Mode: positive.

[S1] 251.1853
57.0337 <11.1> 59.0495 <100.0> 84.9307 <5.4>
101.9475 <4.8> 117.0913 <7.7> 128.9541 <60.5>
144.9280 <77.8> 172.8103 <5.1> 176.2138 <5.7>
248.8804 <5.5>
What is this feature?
Ion C12H27O5+, likely [M+H]+ of C12H26O5; structure open. Some main peaks are unassigned, so the spectrum may be mixed. The spectrum may be mixed. Observed at 7.7 min. Energy setting: 35.

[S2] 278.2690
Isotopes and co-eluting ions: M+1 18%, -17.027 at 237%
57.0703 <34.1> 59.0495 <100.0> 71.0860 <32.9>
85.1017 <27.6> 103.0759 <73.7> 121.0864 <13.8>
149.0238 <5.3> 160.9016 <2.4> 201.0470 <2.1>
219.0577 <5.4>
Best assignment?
[M+NH4]+ of C15H32O3; a weak lead is 1-[2-(2-methoxyethoxy)ethoxy]decane, CCCCCCCCCCOCCOCCOC or something close to it. Class: Organooxygen compounds. Estimated probability 0.52. Observed at 7.7 min. Energy setting: 35.
Peak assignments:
m/z 121.0864 C5H13O3+
m/z 103.0759 C5H11O2+
m/z 85.1017 C6H13+
m/z 71.0860 C5H11+
m/z 59.0495 C3H7O+
m/z 57.0703 C4H9+
Structure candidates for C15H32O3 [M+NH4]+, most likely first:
1-[2-(2-methoxyethoxy)ethoxy]decane, CCCCCCCCCCOCCOCCOC 52%
2-(1-decoxypropan-2-yloxy)ethanol, CCCCCCCCCCOCC(C)OCCO 4%
none of these 44%

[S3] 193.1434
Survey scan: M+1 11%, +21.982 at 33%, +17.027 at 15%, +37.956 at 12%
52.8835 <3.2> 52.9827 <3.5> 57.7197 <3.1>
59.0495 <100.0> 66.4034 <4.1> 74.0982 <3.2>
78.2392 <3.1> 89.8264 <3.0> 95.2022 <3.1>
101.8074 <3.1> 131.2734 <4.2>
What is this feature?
The ion is C9H21O4+. Estimated probability 0.97. Observed at 7.8 min. Energy setting: 35.
Peak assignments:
m/z 59.0495 C3H7O+

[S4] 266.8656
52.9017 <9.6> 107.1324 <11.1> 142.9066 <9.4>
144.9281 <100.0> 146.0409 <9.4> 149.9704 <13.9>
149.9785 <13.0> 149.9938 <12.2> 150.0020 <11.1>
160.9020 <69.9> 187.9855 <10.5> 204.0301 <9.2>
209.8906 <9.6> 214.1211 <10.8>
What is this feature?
Likely inorganic or metal-containing ion. Estimated probability 0.80. Observed at 7.7 min. Energy setting: 35.

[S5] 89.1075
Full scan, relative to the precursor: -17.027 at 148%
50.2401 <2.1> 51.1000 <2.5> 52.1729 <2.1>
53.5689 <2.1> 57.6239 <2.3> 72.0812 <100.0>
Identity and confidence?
Likely Putrescine, NCCCCN (C4H12N2, [M+H]+). A better scan would help confirm this. Estimated probability 0.89. Observed at 7.7 min. Energy setting: 35.
Peak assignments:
m/z 72.0812 C4H10N+
Structure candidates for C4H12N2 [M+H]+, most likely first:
Putrescine, NCCCCN 89%
none of these 11%

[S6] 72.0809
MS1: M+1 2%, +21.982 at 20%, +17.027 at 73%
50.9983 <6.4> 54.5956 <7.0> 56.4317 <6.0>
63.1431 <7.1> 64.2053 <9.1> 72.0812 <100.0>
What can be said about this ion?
The ion is C4H10N+. A better scan would help confirm this. Observed at 7.8 min. Energy setting: 35.

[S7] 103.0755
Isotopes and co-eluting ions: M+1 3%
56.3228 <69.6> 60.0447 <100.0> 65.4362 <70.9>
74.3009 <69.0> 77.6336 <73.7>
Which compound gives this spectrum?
The ion is C5H11O2+. A better scan would help confirm this. Some main peaks are unassigned, so the spectrum may be mixed. Observed at 7.7 min. Energy setting: 35.

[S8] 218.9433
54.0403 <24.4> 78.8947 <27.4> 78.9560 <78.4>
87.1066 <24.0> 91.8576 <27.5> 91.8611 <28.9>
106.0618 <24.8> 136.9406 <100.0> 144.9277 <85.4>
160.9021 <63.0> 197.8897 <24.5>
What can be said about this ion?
Likely inorganic or metal-containing ion. Estimated probability 0.80. Observed at 7.8 min. Energy setting: 35.

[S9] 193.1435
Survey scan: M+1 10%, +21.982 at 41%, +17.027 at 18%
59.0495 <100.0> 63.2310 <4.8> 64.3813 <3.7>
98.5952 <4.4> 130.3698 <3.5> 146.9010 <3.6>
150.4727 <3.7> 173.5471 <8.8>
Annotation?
The ion is C9H21O4+. A better scan would help confirm this. Estimated probability 0.96. Observed at 7.7 min. Energy setting: 35.
Peak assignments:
m/z 59.0495 C3H7O+
Structure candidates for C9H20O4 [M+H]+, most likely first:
2-[2-(2-hydroxypropoxy)propoxy]propan-1-ol, CC(O)COC(C)COC(C)CO 30%
CC(CO)OCCCOCCCO (in silico) 3%
none of these 67%

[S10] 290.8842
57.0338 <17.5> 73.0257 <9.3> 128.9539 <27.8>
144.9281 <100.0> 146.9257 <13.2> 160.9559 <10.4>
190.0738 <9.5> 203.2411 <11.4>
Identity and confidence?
Likely inorganic or metal-containing ion. Estimated probability 0.80. The spectrum may be mixed. Observed at 7.7 min. Energy setting: 35.

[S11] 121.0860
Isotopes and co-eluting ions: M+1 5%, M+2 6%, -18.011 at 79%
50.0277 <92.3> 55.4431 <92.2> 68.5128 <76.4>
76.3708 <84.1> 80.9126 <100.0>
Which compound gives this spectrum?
Ion formula probably C5H13O3+. A better scan would help confirm this. Some main peaks are unassigned, so the spectrum may be mixed. Observed at 7.7 min. Energy setting: 35.

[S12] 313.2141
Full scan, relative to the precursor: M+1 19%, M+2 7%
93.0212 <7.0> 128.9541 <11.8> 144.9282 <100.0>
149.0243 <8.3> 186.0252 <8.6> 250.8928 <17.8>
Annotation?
The ion is C16H34KO3+. Another ion of the same compound would help confirm this. Some main peaks are unassigned, so the spectrum may be mixed. Observed at 7.7 min. Energy setting: 35.

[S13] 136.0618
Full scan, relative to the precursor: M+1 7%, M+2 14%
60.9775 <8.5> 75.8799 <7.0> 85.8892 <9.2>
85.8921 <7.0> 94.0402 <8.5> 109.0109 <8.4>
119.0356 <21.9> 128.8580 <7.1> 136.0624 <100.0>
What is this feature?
The ion is C5H6N5+. Observed at 7.7 min. Energy setting: 35.

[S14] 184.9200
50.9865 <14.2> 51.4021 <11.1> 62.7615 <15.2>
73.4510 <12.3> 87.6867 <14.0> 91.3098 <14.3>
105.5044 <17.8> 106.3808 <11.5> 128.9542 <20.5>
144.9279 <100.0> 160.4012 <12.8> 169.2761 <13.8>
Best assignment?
Likely inorganic or metal-containing ion. A better scan would help confirm this. Estimated probability 0.78. Observed at 7.8 min. Energy setting: 35.

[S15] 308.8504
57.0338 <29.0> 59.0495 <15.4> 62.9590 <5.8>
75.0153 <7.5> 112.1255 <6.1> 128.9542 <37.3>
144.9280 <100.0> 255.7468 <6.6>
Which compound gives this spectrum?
Likely inorganic or metal-containing ion. Estimated probability 0.80. The spectrum may be mixed. Observed at 7.7 min. Energy setting: 35.

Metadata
Sample origin: Vibrio cholerae
Instrument: Thermo Fusion Orbitrap
Material: bacterial cells
Strain: N16961 background
Method: hilic pos
Sample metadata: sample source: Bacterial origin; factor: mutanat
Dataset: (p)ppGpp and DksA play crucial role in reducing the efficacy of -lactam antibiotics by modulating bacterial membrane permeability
